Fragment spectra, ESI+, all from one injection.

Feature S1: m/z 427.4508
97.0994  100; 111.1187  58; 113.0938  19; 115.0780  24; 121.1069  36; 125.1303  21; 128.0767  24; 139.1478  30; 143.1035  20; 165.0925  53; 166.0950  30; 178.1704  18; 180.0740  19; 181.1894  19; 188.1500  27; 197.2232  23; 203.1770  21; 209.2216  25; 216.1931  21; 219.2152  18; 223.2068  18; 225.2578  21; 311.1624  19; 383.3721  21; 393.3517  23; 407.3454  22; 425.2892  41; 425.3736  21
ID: Small ions: 139.1478 C10H19+. tR 536 s.

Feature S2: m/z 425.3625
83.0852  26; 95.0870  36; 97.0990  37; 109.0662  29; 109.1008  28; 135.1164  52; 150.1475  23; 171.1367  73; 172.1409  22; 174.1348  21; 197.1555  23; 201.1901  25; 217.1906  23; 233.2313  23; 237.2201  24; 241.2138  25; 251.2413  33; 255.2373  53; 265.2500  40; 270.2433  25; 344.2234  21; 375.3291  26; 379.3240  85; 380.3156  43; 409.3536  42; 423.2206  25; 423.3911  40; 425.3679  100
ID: Small ions: 135.1164 C10H15+, 109.1008 C8H13+, 83.0852 C6H11+. tR 543 s.

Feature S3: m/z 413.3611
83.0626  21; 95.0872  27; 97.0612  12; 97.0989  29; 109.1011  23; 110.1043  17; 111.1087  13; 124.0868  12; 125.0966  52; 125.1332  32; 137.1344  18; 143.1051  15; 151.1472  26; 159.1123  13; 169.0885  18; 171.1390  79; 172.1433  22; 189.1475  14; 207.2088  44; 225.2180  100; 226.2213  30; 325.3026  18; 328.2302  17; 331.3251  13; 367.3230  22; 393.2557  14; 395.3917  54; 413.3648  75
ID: Ion formula probably C25H49O4+. A better scan would help confirm this. Some main peaks are unassigned, so the spectrum may be mixed. tR 545 s.

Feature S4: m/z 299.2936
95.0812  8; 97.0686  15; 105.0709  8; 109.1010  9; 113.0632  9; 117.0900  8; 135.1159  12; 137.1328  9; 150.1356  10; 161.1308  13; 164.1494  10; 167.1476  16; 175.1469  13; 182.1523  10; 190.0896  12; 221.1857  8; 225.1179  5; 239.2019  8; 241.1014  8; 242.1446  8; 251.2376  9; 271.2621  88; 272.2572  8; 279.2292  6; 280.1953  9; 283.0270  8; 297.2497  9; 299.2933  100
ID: Ion C19H39O2+, likely [M+H]+ of C19H38O2; structure open. Estimated probability 0.81. tR 540 s.
Structure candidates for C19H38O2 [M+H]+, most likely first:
- Ethyl heptadecanoate, CCCCCCCCCCCCCCCCC(=O)OCC (0.14)
- Methyl stearate, CCCCCCCCCCCCCCCCCC(=O)OC (0.13)
- something else (0.73)
Annotated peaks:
- 299.2933 C19H39O2+ precursor
- 271.2621 C17H35O2+
- 251.2376 C17H31O+
- 137.1328 C10H17+
- 135.1159 C10H15+
- 117.0900 C6H13O2+
- 109.1010 C8H13+

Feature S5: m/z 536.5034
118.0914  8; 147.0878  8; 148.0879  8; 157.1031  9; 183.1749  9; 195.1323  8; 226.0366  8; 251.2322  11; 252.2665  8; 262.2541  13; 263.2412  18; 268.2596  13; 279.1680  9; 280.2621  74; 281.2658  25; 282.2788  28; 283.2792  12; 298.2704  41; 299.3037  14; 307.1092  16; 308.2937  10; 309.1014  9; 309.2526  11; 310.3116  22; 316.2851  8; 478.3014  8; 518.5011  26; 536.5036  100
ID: Likely the lipid Cer 34:2;O2 (C34H65NO3, [M+H]+). tR 539 s.

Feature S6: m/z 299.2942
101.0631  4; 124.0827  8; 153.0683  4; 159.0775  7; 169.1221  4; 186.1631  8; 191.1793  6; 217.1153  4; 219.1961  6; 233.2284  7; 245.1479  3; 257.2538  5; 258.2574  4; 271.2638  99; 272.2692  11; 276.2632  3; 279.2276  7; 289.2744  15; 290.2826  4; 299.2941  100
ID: [M+H]+ of C19H38O2; probably Ethyl heptadecanoate, CCCCCCCCCCCCCCCCC(=O)OCC or a near isomer. Estimated probability 0.70. tR 542 s.
Structure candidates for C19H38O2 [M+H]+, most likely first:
- Ethyl heptadecanoate, CCCCCCCCCCCCCCCCC(=O)OCC (0.70)
- something else (0.30)
Annotated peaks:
- 299.2941 C19H39O2+ precursor
- 271.2638 C17H35O2+

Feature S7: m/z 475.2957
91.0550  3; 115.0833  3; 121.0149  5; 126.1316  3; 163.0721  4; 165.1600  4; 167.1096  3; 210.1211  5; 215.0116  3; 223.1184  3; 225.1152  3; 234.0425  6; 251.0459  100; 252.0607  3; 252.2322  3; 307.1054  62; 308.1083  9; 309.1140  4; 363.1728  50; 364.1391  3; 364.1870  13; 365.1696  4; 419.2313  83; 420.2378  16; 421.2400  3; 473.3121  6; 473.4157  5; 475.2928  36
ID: [M+H]+ of C28H43O4P; best candidate, uncertain: bis(2,4-ditert-butylphenyl) hydrogen phosphate, CC(C)(C)c1ccc(OP(=O)(O)Oc2ccc(C(C)(C)C)cc2C(C)(C)C)c(C(C)(C)C)c1. A better scan would help confirm this. Estimated probability 0.53. tR 544 s.
Structure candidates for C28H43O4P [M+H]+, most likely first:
- bis(2,4-ditert-butylphenyl) hydrogen phosphate, CC(C)(C)c1ccc(OP(=O)(O)Oc2ccc(C(C)(C)C)cc2C(C)(C)C)c(C(C)(C)C)c1 (0.53)
- bis(3,5-ditert-butylphenyl) hydrogen phosphate, CC(C)(C)c1cc(OP(=O)(O)Oc2cc(C(C)(C)C)cc(C(C)(C)C)c2)cc(C(C)(C)C)c1 (0.03)
- something else (0.44)
Annotated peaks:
- 475.2928 C28H44O4P+ precursor
- 419.2313 C24H36O4P+
- 363.1728 C20H28O4P+
- 251.0459 C12H12O4P+

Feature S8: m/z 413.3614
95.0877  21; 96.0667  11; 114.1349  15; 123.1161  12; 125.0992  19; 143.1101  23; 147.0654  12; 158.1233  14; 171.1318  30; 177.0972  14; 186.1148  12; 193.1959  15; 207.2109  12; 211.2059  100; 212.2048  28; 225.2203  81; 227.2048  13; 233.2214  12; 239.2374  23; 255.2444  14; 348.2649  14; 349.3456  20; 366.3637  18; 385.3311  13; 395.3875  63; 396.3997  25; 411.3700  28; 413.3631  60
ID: Ion formula probably C25H49O4+. Some main peaks are unassigned, so the spectrum may be mixed. tR 547 s.

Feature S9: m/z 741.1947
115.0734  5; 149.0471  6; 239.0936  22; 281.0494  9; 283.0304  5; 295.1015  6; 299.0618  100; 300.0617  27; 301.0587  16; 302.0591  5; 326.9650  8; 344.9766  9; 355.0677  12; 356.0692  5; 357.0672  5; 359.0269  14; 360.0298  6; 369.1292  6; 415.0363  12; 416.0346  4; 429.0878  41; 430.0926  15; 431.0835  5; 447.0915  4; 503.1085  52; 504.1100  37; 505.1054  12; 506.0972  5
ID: Likely siloxane background ion. Estimated probability 0.95. tR 548 s.

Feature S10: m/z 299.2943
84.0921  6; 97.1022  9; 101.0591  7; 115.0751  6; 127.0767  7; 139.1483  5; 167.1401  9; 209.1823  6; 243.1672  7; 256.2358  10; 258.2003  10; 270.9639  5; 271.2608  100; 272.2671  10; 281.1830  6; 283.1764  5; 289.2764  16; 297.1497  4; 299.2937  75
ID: Ion C19H39O2+, likely [M+H]+ of C19H38O2; structure open. Class: Fatty Acyls. Estimated probability 0.73. tR 543 s.
Structure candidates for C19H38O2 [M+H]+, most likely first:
- Ethyl heptadecanoate, CCCCCCCCCCCCCCCCC(=O)OCC (0.17)
- something else (0.83)
Annotated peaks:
- 299.2937 C19H39O2+ precursor
- 271.2608 C17H35O2+
- 139.1483 C10H19+
- 115.0751 C6H11O2+
- 101.0591 C5H9O2+

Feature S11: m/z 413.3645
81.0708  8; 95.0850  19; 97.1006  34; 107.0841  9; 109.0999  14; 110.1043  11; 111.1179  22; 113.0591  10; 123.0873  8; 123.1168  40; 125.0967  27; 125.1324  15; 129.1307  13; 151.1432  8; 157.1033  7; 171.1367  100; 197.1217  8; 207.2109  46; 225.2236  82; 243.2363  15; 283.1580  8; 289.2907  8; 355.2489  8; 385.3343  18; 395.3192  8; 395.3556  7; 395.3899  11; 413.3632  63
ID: Ion formula probably C25H49O4+. A better scan would help confirm this. Estimated probability 0.74. tR 545 s.
Annotated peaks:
- 413.3632 C25H49O4+ precursor
- 207.2109 C15H27+
- 171.1367 C10H19O2+
- 125.1324 C9H17+
- 125.0967 C8H13O+
- 123.1168 C9H15+
- 113.0591 C6H9O2+
- 109.0999 C8H13+
- 107.0841 C8H11+
- 97.1006 C7H13+
- 95.0850 C7H11+
- 81.0708 C6H9+

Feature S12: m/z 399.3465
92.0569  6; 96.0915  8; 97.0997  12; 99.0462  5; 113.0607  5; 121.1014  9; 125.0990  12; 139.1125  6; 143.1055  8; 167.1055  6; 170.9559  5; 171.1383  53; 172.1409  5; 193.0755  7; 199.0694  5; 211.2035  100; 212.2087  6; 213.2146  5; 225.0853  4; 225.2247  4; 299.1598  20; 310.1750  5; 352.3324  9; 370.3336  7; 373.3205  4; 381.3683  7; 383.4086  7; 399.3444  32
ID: Ion C24H47O4+, likely [M+H]+ of C24H46O4; structure open. Estimated probability 0.85. tR 536 s.
Structure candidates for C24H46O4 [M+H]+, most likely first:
- Dilauroyl peroxide, CCCCCCCCCCCC(=O)OOC(=O)CCCCCCCCCCC (0.46)
- 7-tetradecanoyloxydecanoic acid, CCCCCCCCCCCCCC(=O)OC(CCC)CCCCCC(=O)O (0.05)
- 10-oxo-10-tetradecoxydecanoic acid, CCCCCCCCCCCCCCOC(=O)CCCCCCCCC(=O)O (0.04)
- something else (0.45)
Annotated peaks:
- 399.3444 C24H47O4+ precursor
- 211.2035 C14H27O+
- 171.1383 C10H19O2+
- 167.1055 C10H15O2+
- 143.1055 C8H15O2+
- 139.1125 C9H15O+
- 121.1014 C9H13+
- 97.0997 C7H13+

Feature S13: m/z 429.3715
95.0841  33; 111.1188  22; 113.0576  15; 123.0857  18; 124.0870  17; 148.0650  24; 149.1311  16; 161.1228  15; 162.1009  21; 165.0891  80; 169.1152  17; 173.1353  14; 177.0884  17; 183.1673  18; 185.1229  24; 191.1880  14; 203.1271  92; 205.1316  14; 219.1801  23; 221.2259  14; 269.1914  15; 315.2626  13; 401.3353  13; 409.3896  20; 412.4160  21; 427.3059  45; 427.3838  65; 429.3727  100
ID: Ion formula probably C29H49O2+. Some main peaks are unassigned, so the spectrum may be mixed. tR 551 s.

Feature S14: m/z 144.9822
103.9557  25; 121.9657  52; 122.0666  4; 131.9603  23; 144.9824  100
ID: Probably not a sample metabolite as such: iron adduct ion, FeC3H7NO2+. Estimated probability 0.95. tR 536 s.

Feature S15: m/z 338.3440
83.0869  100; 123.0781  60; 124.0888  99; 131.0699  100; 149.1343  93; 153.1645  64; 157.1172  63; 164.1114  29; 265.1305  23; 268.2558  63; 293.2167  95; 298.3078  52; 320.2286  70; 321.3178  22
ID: Mass differences fit NH3 to 321.3178. Small ions: 153.1645 C11H21+. tR 549 s.

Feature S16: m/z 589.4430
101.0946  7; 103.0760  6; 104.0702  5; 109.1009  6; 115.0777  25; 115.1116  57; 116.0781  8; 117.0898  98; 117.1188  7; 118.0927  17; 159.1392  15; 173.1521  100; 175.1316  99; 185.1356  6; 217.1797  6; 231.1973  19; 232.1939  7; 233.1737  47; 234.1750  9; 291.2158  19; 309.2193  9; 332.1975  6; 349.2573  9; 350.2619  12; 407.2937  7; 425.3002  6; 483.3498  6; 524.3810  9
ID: Small ions: 109.1009 C8H13+, 104.0702 C4H10NO2+, 103.0760 C5H11O2+. tR 535 s.

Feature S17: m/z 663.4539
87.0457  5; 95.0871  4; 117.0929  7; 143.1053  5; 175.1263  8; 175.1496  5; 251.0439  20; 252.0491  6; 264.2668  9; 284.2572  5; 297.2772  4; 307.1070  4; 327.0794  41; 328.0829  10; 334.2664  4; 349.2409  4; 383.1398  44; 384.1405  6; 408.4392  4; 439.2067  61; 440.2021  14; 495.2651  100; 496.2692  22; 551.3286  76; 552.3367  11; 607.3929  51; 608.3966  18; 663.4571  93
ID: [M+H]+ of C42H63O4P, probably Tris(2,4-di-tert-butylphenyl)phosphate, CC(C)(C)c1ccc(OP(=O)(Oc2ccc(C(C)(C)C)cc2C(C)(C)C)Oc2ccc(C(C)(C)C)cc2C(C)(C)C)c(C(C)(C)C)c1. Estimated probability 0.80. tR 550 s.
Structure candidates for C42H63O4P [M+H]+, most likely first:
- Tris(2,4-di-tert-butylphenyl)phosphate, CC(C)(C)c1ccc(OP(=O)(Oc2ccc(C(C)(C)C)cc2C(C)(C)C)Oc2ccc(C(C)(C)C)cc2C(C)(C)C)c(C(C)(C)C)c1 (0.80)
- something else (0.20)
Annotated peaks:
- 663.4571 C42H64O4P+ precursor
- 607.3929 C38H56O4P+
- 551.3286 C34H48O4P+
- 495.2651 C30H40O4P+
- 383.1398 C22H24O4P+
- 307.1070 C16H20O4P+
- 251.0439 C12H12O4P+

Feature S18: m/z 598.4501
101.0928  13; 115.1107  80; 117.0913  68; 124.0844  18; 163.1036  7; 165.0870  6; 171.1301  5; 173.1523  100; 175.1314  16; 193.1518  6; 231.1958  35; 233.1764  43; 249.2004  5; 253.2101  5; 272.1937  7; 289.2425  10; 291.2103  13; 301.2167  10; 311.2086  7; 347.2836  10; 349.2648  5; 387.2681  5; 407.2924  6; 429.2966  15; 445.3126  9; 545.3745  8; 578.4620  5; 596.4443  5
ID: Ion formula probably C30H64NO10+. Estimated probability 0.76. tR 535 s.
Annotated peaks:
- 301.2167 C20H29O2+
- 291.2103 C22H27+
- 231.1958 C13H27O3+
- 175.1314 C9H19O3+
- 173.1523 C10H21O2+
- 117.0913 C6H13O2+
- 115.1107 C7H15O+

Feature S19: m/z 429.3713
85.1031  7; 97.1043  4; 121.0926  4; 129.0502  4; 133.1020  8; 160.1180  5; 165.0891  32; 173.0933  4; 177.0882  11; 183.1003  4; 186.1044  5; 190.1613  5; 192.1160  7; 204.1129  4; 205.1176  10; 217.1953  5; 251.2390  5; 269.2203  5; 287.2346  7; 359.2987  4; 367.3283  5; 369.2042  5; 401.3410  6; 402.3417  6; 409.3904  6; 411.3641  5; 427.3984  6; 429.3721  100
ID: The ion is C29H49O2+. tR 549 s.

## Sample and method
Organism: Homo sapiens
Acquired on: maXis
Preparation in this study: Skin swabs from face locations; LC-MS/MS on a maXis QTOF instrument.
Material: facial skin swab
Treatment: Colgate facial cleanser
Time: day 1, 8 hours after first use
Data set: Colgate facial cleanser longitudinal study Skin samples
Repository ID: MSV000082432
